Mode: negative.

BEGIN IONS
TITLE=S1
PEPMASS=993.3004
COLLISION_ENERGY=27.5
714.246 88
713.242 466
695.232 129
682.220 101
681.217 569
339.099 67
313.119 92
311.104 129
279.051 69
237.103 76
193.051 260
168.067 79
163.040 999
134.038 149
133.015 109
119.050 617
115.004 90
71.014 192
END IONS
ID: Fragments with one fitting formula: 115.004 C4H3O4-, 71.014 C3H3O2-.

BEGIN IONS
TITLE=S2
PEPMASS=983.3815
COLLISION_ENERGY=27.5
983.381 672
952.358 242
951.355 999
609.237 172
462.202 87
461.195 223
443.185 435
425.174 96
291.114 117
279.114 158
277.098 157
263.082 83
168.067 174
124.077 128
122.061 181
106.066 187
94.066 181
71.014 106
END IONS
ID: Neutral losses: CH4O to 951.355. Fragments with one fitting formula: 124.077 C7H10NO-, 122.061 C7H8NO-, 106.066 C7H8N-, 94.066 C6H8N-, 71.014 C3H3O2-.

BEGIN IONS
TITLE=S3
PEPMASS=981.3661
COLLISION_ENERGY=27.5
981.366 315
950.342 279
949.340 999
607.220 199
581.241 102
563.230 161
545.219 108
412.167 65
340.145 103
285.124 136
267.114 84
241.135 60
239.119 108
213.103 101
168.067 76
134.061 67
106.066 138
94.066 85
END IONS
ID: Neutral losses: CH4O to 949.340. Fragments with one fitting formula: 106.066 C7H8N-, 94.066 C6H8N-.

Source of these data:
Organism listed for the study: Carica papaya
Instrument: Q Exactive
Project: Reference metabolome of Carica papaya, several tissues, redundant spectra removed
